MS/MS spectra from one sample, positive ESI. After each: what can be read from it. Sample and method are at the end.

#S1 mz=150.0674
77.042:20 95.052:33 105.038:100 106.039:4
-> Ion C7H8N3O+, likely [M+H]+ of C7H7N3O; structure open. Some main peaks are unassigned, so the spectrum may be mixed. RT = 166 s

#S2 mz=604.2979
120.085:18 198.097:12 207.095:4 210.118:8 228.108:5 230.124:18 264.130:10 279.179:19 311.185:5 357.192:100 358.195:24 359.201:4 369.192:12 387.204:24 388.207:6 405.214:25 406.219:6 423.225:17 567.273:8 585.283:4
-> Best ion formula, uncertain: C29H42N5O9+. This scan alone may not settle the call. Estimated probability 0.63. RT = 183 s.
Ranked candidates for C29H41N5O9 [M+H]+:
beta-casochemotide-1, CC(C)C(NC(=O)C1CCCN1C(=O)C(N)Cc1ccc(O)cc1)C(=O)NC(CCC(=O)O)C(=O)N1CCCC1C(=O)O, p=0.39
something else, p=0.61

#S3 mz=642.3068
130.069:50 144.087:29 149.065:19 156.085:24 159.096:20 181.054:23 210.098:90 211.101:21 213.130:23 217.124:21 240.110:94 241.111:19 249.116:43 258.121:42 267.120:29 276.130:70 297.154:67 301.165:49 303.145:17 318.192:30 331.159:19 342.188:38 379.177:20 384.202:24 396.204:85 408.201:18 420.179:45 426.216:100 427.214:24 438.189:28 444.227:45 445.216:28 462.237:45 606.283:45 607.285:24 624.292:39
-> Best ion formula, uncertain: C38H44NO8+. Another ion of the same compound would help confirm this. Estimated probability 0.62. RT = 189 s

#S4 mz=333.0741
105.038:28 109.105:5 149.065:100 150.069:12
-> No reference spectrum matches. Candidate ion formulas, none certain: C16H17N2O2S2+, score 0.14; C12H17N2O7S+, score 0.14. RT = 233 s

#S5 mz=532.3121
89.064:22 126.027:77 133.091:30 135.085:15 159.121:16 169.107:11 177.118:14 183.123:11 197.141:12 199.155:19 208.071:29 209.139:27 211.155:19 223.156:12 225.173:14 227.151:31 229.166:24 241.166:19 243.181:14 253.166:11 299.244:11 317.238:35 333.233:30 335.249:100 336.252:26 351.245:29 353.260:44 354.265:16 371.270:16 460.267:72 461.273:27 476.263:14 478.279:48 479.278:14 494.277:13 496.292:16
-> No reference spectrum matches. No formula scored well. Neutral losses: 2 H2O to 496.292, 3 H2O to 478.279. RT = 237 s

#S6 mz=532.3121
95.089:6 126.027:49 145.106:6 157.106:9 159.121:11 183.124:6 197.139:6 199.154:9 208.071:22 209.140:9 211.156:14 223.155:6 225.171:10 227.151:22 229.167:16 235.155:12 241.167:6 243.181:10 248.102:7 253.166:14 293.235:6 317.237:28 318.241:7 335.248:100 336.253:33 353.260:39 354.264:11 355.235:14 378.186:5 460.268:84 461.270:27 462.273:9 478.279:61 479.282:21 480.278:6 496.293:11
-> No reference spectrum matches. No formula scored well. Neutral losses: 2 H2O to 496.293, 3 H2O to 478.279. RT = 242 s

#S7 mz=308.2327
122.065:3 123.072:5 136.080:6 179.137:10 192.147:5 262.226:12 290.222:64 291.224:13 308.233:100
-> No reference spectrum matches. Candidate ion formulas, none certain: C17H30N3O2+, score 0.55. If right, neutral C17H29N3O2, [M+H]+. Neutral losses: H2O to 290.222. RT = 256 s

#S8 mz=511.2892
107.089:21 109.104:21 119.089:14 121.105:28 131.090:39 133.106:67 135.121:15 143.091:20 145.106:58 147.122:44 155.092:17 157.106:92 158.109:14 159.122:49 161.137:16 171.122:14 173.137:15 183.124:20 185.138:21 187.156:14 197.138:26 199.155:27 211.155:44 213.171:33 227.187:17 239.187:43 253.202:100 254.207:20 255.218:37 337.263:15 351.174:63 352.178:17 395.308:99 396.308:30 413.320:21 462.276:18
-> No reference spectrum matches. No formula scored well. RT = 271 s

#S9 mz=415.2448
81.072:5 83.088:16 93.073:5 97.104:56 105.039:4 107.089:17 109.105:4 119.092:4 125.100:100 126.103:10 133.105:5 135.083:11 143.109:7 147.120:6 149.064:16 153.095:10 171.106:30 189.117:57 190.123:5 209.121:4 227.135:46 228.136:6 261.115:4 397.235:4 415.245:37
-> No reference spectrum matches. No formula scored well. Small ions: 143.109 C8H15O2+, 83.088 C6H11+. RT = 289 s

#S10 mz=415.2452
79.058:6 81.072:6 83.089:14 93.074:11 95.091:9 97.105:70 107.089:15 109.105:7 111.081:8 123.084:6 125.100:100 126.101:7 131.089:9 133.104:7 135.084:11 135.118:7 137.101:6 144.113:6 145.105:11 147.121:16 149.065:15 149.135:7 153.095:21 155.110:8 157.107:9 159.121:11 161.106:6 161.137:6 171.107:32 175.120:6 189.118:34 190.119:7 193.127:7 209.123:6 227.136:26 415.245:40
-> Best ion formula, uncertain: C23H36NaO5+. Another ion of the same compound would help confirm this. Some main peaks are unassigned, so the spectrum may be mixed. RT = 290 s

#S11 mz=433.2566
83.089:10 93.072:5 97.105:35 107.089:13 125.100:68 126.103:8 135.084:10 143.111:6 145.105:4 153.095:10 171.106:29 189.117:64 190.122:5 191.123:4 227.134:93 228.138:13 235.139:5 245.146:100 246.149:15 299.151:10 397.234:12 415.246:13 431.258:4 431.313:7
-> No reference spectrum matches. No formula scored well. Neutral losses: H2O to 415.246. Small ions: 93.072 C7H9+. RT = 291 s

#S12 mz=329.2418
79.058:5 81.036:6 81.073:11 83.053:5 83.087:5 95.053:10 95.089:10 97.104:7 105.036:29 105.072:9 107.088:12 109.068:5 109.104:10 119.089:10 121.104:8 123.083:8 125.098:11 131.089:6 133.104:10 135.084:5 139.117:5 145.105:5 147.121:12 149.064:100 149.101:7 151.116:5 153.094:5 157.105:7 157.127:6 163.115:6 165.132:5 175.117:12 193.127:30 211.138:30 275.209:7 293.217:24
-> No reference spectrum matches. No formula scored well. Small ions: 123.083 C8H11O+, 121.104 C9H13+, 109.104 C8H13+, 97.104 C7H13+, 81.036 C5H5O+. RT = 299 s

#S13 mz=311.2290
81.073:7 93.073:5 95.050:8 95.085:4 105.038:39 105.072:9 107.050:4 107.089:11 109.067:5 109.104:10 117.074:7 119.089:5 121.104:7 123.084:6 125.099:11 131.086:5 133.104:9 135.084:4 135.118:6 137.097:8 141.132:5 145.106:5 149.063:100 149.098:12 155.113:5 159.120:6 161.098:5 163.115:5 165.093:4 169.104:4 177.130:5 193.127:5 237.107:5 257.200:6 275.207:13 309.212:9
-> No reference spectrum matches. No formula scored well. Neutral losses: 2 H2O to 275.207. Small ions: 135.118 C10H15+, 121.104 C9H13+. RT = 312 s

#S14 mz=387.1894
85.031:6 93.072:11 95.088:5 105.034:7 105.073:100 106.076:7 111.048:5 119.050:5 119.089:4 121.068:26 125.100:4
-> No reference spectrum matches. No formula scored well. Small ions: 93.072 C7H9+, 85.031 C4H5O2+. RT = 316 s

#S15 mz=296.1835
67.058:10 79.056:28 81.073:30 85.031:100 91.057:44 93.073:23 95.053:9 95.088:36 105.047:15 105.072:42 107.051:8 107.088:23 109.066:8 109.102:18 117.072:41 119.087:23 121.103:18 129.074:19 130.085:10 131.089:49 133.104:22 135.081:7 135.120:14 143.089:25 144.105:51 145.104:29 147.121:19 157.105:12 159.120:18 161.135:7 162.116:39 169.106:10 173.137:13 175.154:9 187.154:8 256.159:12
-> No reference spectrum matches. No formula scored well. Small ions: 144.105 C7H14NO2+, 121.103 C9H13+, 109.102 C8H13+, 107.088 C8H11+, 79.056 C6H7+. RT = 325 s

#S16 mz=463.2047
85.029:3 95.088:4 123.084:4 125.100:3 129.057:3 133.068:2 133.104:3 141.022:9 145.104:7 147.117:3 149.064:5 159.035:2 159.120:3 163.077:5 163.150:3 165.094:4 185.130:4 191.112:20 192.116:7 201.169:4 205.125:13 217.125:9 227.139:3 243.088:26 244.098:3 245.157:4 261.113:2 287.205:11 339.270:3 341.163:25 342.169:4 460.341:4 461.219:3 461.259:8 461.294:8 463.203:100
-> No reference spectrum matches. No formula scored well. Small ions: 163.150 C12H19+, 95.088 C7H11+. RT = 327 s

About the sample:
Species: Homo sapiens
Mass spectrometer: maXis
Preparation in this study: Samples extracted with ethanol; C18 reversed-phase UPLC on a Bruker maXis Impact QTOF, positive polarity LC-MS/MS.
Sample metadata: method: C18 RP-UPLC maXis Impact positive mode; material: feces; clinical group: healthy late preterm infant
MassIVE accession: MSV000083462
